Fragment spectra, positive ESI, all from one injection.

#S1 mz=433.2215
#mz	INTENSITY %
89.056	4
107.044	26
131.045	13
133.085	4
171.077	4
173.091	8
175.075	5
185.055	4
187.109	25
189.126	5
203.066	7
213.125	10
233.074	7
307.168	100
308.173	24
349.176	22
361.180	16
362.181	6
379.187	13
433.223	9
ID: Likely formula C24H32O7 ([M+H]+, ion C24H33O7+). This scan alone may not settle the call. It comes off at 182 s.
Assigned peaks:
  175.075 C11H11O2+
  187.109 C13H15O+
  189.126 C13H17O+
  213.125 C15H17O+
  307.168 C21H23O2+
  349.176 C23H25O3+ (loss of CH8O4)
  361.180 C24H25O3+ (loss of H8O4)
  379.187 C24H27O4+ (loss of 3 H2O)
  433.223 C24H33O7+ (precursor)

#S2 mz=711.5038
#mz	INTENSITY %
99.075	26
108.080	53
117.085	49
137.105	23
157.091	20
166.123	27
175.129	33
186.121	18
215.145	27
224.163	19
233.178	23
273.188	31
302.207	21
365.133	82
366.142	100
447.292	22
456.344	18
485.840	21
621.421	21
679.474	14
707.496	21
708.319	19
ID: Neutral losses: CH4O to 679.474. Fragments with one fitting formula: 166.123 C10H16NO+. Formula: undetermined. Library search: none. It comes off at 406 s.

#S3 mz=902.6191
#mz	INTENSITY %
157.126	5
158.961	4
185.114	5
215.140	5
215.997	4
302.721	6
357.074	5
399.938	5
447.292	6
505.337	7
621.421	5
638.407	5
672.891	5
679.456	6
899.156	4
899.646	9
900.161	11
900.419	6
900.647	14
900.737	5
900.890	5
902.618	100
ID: Best ion formula, uncertain: C48H88NO14+. It comes off at 411 s.

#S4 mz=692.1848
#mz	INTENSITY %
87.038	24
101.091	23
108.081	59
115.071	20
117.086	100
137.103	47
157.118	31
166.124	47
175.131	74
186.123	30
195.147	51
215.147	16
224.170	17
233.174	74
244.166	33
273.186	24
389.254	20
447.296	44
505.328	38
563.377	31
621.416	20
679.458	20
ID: Fragments with one fitting formula: 166.124 C10H16NO+, 108.081 C7H10N+. Formula: undetermined. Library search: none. It comes off at 411 s.

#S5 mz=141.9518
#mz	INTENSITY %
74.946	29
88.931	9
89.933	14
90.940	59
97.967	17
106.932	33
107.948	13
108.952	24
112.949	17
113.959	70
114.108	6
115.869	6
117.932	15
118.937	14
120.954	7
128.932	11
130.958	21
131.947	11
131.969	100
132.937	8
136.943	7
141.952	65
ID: Reads as inorganic or metal-containing ion. It comes off at 458 s.

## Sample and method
Species: Homo sapiens
Instrument: maXis
Study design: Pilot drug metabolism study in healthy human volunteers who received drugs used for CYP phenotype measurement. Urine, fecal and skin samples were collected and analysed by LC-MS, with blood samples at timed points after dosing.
Run details: material: skin; clinical group: healthy
Project: DrugMetabolism
Tags: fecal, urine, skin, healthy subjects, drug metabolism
